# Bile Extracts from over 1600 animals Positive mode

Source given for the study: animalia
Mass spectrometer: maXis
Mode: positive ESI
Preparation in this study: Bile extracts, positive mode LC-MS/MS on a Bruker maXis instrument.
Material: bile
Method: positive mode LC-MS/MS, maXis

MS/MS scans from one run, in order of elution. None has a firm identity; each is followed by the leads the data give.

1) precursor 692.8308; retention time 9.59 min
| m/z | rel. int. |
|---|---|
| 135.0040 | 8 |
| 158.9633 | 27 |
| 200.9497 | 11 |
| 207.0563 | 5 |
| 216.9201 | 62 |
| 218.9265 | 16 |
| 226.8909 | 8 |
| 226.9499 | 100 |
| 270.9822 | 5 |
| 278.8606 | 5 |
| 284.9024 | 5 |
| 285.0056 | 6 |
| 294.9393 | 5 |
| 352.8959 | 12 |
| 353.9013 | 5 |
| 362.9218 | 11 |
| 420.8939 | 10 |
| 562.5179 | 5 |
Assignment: Likely inorganic or metal-containing ion. Confidence 0.80.

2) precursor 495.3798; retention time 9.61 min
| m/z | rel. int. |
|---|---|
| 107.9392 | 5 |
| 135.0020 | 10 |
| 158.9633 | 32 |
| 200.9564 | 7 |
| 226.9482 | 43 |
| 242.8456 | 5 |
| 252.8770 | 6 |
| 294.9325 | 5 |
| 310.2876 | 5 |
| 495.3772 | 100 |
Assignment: Best ion formula, uncertain: C31H52NaO3+. This ion alone may not settle the call.

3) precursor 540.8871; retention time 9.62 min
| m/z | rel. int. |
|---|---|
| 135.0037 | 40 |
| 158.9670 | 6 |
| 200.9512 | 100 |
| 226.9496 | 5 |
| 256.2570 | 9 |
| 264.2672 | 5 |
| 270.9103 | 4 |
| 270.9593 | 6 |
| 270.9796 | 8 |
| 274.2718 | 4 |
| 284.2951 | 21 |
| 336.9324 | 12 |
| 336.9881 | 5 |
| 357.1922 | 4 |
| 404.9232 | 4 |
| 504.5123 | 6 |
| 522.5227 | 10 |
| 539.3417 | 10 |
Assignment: Likely inorganic or metal-containing ion. Confidence 0.80.

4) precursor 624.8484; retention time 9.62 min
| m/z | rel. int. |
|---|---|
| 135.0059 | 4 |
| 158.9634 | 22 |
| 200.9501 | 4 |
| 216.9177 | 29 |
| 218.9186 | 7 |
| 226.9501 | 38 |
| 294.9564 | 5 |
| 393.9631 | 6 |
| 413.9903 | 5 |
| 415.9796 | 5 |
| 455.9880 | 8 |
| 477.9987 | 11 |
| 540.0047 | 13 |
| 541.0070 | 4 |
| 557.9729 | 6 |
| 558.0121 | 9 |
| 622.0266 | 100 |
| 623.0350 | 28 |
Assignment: Likely inorganic or metal-containing ion. A better scan would help confirm this. Confidence 0.74.

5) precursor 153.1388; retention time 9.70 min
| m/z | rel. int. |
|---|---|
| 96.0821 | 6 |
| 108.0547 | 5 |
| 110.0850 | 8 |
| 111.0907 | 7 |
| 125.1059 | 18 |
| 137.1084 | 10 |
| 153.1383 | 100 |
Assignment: Ion formula C9H17N2+; adduct and structure open. A better scan would help confirm this. Confidence 0.95.
Annotated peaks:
153.1383: C9H17N2+ (precursor)
137.1084: C8H13N2+
125.1059: C7H13N2+
111.0907: C6H11N2+
96.0821: C6H10N+

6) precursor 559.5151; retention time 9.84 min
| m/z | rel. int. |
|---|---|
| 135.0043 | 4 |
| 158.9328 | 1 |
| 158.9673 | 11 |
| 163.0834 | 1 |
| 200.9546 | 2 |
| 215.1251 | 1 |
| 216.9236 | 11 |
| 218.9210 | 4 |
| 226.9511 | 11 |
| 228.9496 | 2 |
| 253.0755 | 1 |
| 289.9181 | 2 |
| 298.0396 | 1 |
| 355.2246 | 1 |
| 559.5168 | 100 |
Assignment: Likely inorganic or metal-containing ion. Confidence 0.80.

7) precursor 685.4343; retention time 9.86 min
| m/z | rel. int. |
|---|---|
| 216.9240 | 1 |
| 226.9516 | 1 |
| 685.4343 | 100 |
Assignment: Ion formula C42H63NaO4P+; adduct and structure open. This ion alone may not settle the call.

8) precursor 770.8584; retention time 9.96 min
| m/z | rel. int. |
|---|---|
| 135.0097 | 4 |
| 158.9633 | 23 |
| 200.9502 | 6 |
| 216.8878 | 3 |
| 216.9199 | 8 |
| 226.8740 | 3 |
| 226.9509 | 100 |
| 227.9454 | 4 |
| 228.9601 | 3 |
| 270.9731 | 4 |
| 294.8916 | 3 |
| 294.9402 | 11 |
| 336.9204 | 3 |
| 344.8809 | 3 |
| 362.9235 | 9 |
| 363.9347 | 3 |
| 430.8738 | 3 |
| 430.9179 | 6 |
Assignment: Likely salt cluster ion: C11H7O18F6Na10+. Confidence 0.90.

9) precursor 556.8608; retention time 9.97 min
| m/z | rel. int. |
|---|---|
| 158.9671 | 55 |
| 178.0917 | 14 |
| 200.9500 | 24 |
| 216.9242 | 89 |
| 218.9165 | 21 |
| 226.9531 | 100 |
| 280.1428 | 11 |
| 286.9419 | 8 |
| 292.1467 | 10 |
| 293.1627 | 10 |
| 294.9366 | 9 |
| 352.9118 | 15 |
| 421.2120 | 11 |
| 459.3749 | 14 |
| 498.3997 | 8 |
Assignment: Likely inorganic or metal-containing ion. Confidence 0.80.

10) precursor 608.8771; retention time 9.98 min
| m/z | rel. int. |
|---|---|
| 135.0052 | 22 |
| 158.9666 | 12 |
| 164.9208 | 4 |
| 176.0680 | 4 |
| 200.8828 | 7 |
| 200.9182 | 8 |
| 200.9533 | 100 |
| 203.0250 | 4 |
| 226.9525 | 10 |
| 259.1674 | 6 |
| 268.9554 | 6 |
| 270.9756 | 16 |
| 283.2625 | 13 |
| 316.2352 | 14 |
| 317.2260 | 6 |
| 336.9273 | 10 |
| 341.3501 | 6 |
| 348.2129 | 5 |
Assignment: Likely inorganic or metal-containing ion. Confidence 0.80.

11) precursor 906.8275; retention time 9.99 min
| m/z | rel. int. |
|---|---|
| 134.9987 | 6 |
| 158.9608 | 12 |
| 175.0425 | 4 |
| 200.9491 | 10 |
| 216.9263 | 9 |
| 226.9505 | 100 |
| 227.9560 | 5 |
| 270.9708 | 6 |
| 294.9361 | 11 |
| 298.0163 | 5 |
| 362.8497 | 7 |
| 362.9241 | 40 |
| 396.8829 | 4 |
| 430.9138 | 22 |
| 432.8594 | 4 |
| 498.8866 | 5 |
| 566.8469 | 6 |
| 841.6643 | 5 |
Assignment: Likely salt cluster ion: C13H13O26Na14+. A better scan would help confirm this. Confidence 0.88.

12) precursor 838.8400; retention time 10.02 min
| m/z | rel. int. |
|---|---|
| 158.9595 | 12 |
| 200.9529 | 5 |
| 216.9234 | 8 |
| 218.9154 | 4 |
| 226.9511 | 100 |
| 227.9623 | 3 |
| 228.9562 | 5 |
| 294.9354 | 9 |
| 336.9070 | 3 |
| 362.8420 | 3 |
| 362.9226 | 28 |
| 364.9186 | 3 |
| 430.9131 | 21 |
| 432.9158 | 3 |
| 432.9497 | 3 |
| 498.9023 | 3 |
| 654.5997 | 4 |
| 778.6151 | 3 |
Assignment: Likely salt cluster ion: C12H8O20F6Na11+. Confidence 0.89.

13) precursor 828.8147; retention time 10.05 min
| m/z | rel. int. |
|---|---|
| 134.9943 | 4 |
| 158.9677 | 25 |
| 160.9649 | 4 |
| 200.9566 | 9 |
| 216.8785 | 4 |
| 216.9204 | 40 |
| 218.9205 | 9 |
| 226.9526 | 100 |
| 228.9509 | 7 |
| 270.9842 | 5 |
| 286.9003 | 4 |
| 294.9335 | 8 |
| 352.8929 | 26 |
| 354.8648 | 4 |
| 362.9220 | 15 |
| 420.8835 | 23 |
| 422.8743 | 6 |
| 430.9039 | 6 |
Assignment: Likely salt cluster ion: C11H11O22ClNa13+. Confidence 0.53.

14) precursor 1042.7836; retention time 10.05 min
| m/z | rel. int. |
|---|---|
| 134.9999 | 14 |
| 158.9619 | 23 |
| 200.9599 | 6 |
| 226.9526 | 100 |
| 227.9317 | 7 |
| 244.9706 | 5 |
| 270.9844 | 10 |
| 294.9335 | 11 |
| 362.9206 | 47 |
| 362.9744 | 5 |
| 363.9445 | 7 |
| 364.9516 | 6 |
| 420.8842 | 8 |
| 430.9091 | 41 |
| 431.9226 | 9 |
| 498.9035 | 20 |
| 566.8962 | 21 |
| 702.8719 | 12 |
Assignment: Likely salt cluster ion: C15H13O28F3Na15+. Confidence 0.70.

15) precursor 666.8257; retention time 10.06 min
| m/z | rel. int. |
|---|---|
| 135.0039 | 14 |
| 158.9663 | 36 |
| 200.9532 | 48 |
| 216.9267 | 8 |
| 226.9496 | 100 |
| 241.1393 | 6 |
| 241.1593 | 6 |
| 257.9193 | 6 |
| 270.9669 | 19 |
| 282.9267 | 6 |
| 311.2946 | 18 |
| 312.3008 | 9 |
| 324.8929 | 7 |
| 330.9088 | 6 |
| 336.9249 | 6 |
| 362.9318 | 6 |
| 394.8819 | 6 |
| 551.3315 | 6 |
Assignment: Likely inorganic or metal-containing ion. Confidence 0.80.

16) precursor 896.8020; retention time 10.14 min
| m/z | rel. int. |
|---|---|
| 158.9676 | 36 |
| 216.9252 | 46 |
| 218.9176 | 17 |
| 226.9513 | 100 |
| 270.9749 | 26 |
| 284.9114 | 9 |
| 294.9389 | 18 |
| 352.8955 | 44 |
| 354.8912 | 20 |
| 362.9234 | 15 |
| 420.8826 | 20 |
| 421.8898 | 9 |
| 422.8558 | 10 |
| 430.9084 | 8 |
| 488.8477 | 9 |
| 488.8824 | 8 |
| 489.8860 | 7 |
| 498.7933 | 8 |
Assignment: Likely salt cluster ion: C11H13N2O26Na10K2+. Confidence 0.59.

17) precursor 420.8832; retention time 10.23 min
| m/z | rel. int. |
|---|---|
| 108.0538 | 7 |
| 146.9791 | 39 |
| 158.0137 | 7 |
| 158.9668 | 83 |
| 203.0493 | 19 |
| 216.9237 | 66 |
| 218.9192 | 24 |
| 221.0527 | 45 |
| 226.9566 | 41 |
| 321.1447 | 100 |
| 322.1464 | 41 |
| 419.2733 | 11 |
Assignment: Likely inorganic or metal-containing ion. Confidence 0.80.

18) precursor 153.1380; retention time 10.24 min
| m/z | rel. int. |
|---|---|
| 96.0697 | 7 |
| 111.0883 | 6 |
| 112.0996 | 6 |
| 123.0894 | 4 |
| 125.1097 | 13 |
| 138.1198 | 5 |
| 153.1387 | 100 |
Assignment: Ion formula C9H17N2+; adduct and structure open. A better scan would help confirm this.

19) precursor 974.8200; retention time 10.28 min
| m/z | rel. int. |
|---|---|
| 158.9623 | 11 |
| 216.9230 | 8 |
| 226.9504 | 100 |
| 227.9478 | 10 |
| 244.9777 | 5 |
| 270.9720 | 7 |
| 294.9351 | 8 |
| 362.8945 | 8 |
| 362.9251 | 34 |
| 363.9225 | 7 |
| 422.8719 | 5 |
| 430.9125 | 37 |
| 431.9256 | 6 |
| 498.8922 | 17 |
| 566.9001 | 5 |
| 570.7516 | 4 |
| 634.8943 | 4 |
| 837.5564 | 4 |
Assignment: Likely salt cluster ion: C14H14O28Na15+. Confidence 0.67.

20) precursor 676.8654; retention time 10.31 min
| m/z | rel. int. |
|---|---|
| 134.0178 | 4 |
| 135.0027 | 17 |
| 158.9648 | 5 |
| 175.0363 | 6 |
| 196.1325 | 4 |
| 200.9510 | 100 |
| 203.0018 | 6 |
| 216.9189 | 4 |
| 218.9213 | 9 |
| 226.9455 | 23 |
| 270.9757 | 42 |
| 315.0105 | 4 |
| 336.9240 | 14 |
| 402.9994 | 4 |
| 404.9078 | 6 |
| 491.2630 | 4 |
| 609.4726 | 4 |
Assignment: Likely inorganic or metal-containing ion. Confidence 0.80.

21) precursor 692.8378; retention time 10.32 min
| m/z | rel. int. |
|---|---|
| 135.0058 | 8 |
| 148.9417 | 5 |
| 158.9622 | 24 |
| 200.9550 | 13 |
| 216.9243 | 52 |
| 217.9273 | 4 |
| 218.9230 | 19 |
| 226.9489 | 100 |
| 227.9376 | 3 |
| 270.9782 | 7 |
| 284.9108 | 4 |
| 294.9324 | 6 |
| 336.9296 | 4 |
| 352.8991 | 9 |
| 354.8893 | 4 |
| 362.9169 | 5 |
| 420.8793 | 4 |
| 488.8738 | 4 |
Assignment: Likely inorganic or metal-containing ion. Confidence 0.80.

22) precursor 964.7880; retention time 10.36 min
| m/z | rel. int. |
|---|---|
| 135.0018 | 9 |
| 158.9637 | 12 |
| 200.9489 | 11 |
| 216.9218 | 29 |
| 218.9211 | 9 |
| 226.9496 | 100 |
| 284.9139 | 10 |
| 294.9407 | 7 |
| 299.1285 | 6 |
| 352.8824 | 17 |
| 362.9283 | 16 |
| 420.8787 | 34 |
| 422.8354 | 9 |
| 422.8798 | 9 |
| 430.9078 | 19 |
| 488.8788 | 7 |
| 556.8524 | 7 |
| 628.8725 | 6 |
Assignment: Likely salt cluster ion: C13H13O26ClNa15+. A better scan would help confirm this. Confidence 0.71.

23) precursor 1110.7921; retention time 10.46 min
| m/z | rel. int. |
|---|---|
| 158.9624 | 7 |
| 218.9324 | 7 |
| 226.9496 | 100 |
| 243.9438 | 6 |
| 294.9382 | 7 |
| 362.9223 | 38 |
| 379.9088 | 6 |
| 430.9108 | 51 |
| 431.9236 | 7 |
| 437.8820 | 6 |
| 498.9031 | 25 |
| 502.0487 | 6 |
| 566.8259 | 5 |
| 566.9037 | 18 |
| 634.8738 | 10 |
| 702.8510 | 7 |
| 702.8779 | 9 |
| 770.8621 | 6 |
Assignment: Likely salt cluster ion: C16H12O28F6Na15+. Confidence 0.65.

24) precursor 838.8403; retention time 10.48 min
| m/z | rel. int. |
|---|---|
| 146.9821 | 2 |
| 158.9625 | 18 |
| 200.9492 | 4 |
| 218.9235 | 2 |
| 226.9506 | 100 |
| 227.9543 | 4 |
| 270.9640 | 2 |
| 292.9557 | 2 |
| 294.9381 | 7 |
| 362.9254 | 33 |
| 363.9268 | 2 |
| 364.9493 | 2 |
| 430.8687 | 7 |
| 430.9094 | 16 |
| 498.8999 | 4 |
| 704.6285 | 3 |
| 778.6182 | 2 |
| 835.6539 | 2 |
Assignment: Likely salt cluster ion: C12H8O20F6Na11+. Confidence 0.89.

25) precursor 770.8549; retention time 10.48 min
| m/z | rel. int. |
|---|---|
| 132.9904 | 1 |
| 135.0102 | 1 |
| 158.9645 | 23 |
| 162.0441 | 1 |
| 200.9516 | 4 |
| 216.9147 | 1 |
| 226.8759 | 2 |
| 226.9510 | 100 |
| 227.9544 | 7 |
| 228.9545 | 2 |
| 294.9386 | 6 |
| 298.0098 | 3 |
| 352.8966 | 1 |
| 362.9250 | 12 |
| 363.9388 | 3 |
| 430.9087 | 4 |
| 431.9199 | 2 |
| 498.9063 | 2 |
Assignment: Likely salt cluster ion: C11H7O18F6Na10+. Confidence 0.90.
